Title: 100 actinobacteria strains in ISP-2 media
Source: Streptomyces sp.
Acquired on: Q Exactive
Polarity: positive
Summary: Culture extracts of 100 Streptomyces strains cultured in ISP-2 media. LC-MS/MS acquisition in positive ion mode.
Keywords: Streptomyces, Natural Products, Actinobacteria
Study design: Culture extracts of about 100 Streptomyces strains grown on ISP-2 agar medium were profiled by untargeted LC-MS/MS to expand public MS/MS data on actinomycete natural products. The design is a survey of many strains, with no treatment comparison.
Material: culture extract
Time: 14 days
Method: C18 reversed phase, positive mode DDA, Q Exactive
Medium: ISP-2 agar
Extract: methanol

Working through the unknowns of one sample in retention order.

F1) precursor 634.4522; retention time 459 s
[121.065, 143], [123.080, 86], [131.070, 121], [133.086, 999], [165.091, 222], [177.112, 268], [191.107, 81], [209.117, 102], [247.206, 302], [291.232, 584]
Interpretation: [M+NH4]+ of C33H60O10; best candidate, uncertain: Nonoxynol-9, CCCCCCCCCc1ccc(OCCOCCOCCOCCOCCOCCOCCOCCOCCO)cc1. Likely class: Phenol ethers. (p = 0.64).
Ranked candidates for C33H60O10 [M+NH4]+: Nonoxynol-9, CCCCCCCCCc1ccc(OCCOCCOCCOCCOCCOCCOCCOCCOCCO)cc1: 0.64; CCC(C)CC(C)(CC)c1ccc(OCCOCCOCCOCCOCCOCCOCCOCCOCCO)cc1: 0.06; CCC(C)CCC(CC)c1ccc(OCCOCCOCCOCCOCCOCCOCCOCCOCCO)cc1: 0.05; CCCCCCC(C)(C)c1ccc(OCCOCCOCCOCCOCCOCCOCCOCCOCCO)cc1: 0.04; other: 0.21

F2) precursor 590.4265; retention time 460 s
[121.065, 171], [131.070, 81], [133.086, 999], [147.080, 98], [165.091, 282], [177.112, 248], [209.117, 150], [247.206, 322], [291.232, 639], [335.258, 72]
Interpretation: [M+NH4]+ of C31H56O9; a weak lead is CCCCCCCCCc1ccc(OCCOCCOCCOCCOCCOCCOCCOCCO)cc1 or something close to it. (p = 0.52).
Ranked candidates for C31H56O9 [M+NH4]+: CCCCCCCCCc1ccc(OCCOCCOCCOCCOCCOCCOCCOCCO)cc1: 0.32; CCCCCCC(C)(C)c1ccc(OCCOCCOCCOCCOCCOCCOCCOCCO)cc1: 0.06; CCC(C)CCC(CC)c1ccc(OCCOCCOCCOCCOCCOCCOCCOCCO)cc1: 0.04; CCCCC(CCCC)c1ccc(OCCOCCOCCOCCOCCOCCOCCOCCO)cc1: 0.04; CCCCCC(C)(CC)c1ccc(OCCOCCOCCOCCOCCOCCOCCOCCO)cc1: 0.03; other: 0.51

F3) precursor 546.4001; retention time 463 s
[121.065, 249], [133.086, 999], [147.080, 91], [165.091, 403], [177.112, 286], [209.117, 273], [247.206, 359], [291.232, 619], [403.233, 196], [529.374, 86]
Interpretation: [M+NH4]+ of C29H52O8; a weak lead is CCCCCCCCCc1ccc(OCCOCCOCCOCCOCCOCCOCCO)cc1 or something close to it. (p = 0.51).
Ranked candidates for C29H52O8 [M+NH4]+: CCCCCCCCCc1ccc(OCCOCCOCCOCCOCCOCCOCCO)cc1: 0.21; CCCCCCC(C)(C)c1ccc(OCCOCCOCCOCCOCCOCCOCCO)cc1: 0.17; other: 0.62

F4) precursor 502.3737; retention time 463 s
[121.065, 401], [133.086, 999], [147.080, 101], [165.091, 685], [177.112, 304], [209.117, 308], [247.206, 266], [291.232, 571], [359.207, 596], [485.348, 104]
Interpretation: Mass differences fit NH3 to 485.348. [M+NH4]+ of C27H48O7; a weak lead is CCCCCCCCCc1ccc(OCCOCCOCCOCCOCCOCCO)cc1 or something close to it. (p = 0.51).
Ranked candidates for C27H48O7 [M+NH4]+: CCCCCCCCCc1ccc(OCCOCCOCCOCCOCCOCCO)cc1: 0.37; CCCCCCC(C)(C)c1ccc(OCCOCCOCCOCCOCCOCCO)cc1: 0.29; CCC(C)CCC(CC)c1ccc(OCCOCCOCCOCCOCCOCCO)cc1: 0.04; other: 0.30

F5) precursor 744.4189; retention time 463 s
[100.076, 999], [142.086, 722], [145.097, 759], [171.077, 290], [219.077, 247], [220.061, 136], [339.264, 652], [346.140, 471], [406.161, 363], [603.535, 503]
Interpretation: [M+H]+ of C38H57N5O10; a weak lead is Nocobactin NA 10152B, CCCCCCCCCC(OC(=O)C(CCCCN(O)C(C)=O)NC(=O)c1nc(-c2ccccc2O)oc1C)C(C)C(=O)NC1CCCCN(O)C1=O or something close to it. (p = 0.52).
Ranked candidates for C38H57N5O10 [M+H]+: Nocobactin NA 10152B, CCCCCCCCCC(OC(=O)C(CCCCN(O)C(C)=O)NC(=O)c1nc(-c2ccccc2O)oc1C)C(C)C(=O)NC1CCCCN(O)C1=O: 0.36; other: 0.64

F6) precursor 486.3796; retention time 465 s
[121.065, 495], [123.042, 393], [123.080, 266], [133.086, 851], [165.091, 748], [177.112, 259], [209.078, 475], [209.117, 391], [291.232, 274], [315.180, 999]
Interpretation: Ion formula probably C27H52NO6+. (p = 0.51)

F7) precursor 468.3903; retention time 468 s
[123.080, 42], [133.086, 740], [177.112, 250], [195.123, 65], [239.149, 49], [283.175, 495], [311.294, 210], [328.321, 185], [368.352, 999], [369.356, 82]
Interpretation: Ion formula probably C24H54NO7+. (p = 0.74)

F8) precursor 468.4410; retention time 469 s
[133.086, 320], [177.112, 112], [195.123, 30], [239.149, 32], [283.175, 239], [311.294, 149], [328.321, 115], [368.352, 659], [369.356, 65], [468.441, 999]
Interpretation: Likely formula C29H57NO3 ([M+H]+, ion C29H58NO3+). (p = 0.79).
Ranked candidates for C29H57NO3 [M+H]+: CCCCCCCCCCCCCCCCCC(=O)OCCN1C(C)(C)CC(O)CC1(C)C: 0.47; other: 0.53

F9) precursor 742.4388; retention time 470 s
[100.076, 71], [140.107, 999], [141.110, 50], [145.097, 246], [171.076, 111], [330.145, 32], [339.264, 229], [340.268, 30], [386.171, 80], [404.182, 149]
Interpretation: Likely formula C39H59N5O9 ([M+H]+, ion C39H60N5O9+). A better scan would help confirm this. (p = 0.75).
Ranked candidates for C39H59N5O9 [M+H]+: CCCCCCCCCCCC(OC(=O)C(CCCCN(O)C(C)=O)NC(=O)c1coc(-c2ccccc2)n1)C(C)C(=O)NC1CCCCN(O)C1=O (in silico): 0.12; Nocardimicin C, CCCCCCCCCCCC(OC(=O)C(CCCCN(O)C(C)=O)NC(=O)c1coc(-c2ccccc2O)n1)C(C)C(=O)NC1CCCCNC1=O: 0.05; other: 0.83

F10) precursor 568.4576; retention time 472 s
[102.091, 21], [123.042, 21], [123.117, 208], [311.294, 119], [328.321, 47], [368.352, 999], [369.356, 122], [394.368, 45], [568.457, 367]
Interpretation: Likely formula C33H61NO6 ([M+H]+, ion C33H62NO6+). (p = 0.84).
Ranked candidates for C33H61NO6 [M+H]+: CCCCCCCCCCCCCCCCCC(=O)OCCN1C(C)(C)CC(OC(=O)CCC(=O)O)CC1(C)C (in silico): 0.21; other: 0.79

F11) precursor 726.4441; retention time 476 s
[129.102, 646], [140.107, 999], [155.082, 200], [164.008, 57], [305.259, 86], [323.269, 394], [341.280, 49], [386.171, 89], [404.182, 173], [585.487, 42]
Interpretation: Likely formula C39H59N5O8 ([M+H]+, ion C39H60N5O8+). A better scan would help confirm this. (p = 0.79)

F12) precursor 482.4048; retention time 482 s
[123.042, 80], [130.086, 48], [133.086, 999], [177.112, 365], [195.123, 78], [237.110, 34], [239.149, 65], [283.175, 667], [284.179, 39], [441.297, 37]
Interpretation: Likely formula C25H52O7 ([M+NH4]+, ion C25H56NO7+). (p = 0.89).
Ranked candidates for C25H52O7 [M+NH4]+: CCCCCCCCCCCCCOCCOCCOCCOCCOCCOCCO: 0.24; CCCCCCCCCCCC(C)OCCOCCOCCOCCOCCOCCO (in silico): 0.08; other: 0.68

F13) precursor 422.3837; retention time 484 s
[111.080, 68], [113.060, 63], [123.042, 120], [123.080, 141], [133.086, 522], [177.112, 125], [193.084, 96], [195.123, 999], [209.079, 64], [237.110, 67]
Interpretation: Likely formula C23H48O5 ([M+NH4]+, ion C23H52NO5+). (p = 0.80).
Ranked candidates for C23H48O5 [M+NH4]+: 2-[2-[2-(2-pentadecoxyethoxy)ethoxy]ethoxy]ethanol, CCCCCCCCCCCCCCCOCCOCCOCCOCCO: 0.48; other: 0.52

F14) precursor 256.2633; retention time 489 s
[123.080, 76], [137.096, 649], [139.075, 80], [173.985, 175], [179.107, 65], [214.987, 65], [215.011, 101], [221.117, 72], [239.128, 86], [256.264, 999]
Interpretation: Unassigned.

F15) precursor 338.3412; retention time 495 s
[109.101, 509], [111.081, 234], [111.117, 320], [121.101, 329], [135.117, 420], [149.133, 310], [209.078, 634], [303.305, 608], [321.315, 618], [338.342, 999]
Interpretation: Mass differences fit NH3 to 321.315, H2O + NH3 to 303.305. A weak lead: FA 22:1 amide, C22H43NO, [M+H]+. (p = 0.58)

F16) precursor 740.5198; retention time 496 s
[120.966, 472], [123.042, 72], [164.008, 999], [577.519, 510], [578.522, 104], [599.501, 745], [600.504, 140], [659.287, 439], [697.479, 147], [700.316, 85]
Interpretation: Mass differences fit C2H8NO4P to 599.501. Likely formula C39H76NO8P ([M+Na]+, ion C39H76NNaO8P+). Likely class: Glycerophospholipids. (p = 0.89)

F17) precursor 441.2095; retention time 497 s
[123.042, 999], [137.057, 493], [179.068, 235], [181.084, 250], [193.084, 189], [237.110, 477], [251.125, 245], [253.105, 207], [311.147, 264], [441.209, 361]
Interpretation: Likely formula C20H34O9 ([M+Na]+, ion C20H34NaO9+). (p = 0.84)

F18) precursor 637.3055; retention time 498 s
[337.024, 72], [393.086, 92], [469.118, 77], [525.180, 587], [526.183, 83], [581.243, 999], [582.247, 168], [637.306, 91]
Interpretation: Mass differences fit C4H8 to 581.243. Ion formula probably C33H51O8P2+. (p = 0.58).
Ranked candidates for C33H50O8P2 [M+H]+: CC(C)(C)c1ccc(OP2(=O)OCC3(CO2)COP(=O)(Oc2ccc(C(C)(C)C)cc2C(C)(C)C)OC3)c(C(C)(C)C)c1: 0.47; other: 0.53

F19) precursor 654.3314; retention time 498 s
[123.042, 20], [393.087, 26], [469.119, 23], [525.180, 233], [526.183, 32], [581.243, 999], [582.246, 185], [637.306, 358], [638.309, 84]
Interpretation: Mass differences fit NH3 to 637.306. Ion formula probably C33H54NO8P2+. The call may need more than this one scan. (p = 0.66).
Ranked candidates for C33H50O8P2 [M+NH4]+: CC(C)(C)c1ccc(OP2(=O)OCC3(CO2)COP(=O)(Oc2ccc(C(C)(C)C)cc2C(C)(C)C)OC3)c(C(C)(C)C)c1: 0.34; other: 0.66

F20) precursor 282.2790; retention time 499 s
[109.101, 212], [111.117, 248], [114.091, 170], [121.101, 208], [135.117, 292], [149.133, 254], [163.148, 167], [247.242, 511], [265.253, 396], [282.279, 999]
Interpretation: Mass differences fit NH3 to 265.253, H2O + NH3 to 247.242. A weak lead: FA 18:1 amide, C18H35NO, [M+H]+. (p = 0.51)

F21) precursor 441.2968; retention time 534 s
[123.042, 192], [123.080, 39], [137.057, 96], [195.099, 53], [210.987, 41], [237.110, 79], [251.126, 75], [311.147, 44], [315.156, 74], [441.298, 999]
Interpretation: Ion formula probably C26H42NaO4+. (p = 0.71).
Ranked candidates for C26H42O4 [M+Na]+: Diisononyl phthalate, CC(C)CCCCCCOC(=O)c1ccccc1C(=O)OCCCCCCC(C)C: 0.30; other: 0.70

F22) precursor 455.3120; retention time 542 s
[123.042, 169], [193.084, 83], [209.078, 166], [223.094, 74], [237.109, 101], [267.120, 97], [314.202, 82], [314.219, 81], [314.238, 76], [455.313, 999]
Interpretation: Ion formula probably C27H44NaO4+. A better scan would help confirm this. (p = 0.69)

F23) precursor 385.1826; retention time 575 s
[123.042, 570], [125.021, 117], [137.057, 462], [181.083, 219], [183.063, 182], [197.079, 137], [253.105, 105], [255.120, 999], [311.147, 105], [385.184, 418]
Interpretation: Ion formula probably C17H30NaO8+. (p = 0.60)

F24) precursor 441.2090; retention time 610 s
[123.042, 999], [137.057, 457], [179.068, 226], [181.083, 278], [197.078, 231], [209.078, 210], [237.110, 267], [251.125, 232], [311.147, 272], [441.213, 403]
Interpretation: Likely formula C20H34O9 ([M+Na]+, ion C20H34NaO9+). (p = 0.85)

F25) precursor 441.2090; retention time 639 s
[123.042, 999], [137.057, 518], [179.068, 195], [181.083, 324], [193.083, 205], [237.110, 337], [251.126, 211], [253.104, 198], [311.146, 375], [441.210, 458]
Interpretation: Likely formula C20H34O9 ([M+Na]+, ion C20H34NaO9+). (p = 0.85)

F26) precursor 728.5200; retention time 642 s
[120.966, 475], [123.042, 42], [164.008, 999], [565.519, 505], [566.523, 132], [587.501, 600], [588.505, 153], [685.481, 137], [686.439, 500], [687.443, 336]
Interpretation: Mass differences fit C2H8NO4P to 587.501. A weak lead: PE 33:0, C38H76NO8P, [M+Na]+. (p = 0.58)

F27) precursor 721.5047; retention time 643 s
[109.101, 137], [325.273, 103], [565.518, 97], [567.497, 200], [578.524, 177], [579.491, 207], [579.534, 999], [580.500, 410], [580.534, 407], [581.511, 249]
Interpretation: By mass alone: 109.101 C8H13+.

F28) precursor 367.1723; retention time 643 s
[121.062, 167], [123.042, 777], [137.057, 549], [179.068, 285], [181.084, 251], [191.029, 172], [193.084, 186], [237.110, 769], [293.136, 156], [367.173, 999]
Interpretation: Likely formula C17H28O7 ([M+Na]+, ion C17H28NaO7+). (p = 0.83)

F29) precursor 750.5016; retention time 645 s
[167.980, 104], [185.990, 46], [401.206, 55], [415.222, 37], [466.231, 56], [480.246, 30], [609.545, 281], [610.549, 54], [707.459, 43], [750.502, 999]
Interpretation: Ion formula probably C40H74NNaO8P+.

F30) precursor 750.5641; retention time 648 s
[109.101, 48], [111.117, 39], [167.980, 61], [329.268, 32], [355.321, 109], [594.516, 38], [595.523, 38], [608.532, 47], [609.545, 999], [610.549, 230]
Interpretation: Mass differences fit C2H8NO4P to 609.545. Ion formula probably C40H81NO9P+. (p = 0.74)

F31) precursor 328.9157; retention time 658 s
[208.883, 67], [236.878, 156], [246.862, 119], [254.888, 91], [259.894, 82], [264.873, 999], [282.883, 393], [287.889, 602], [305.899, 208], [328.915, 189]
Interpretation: Reads as inorganic or metal-containing ion. (p = 0.80)
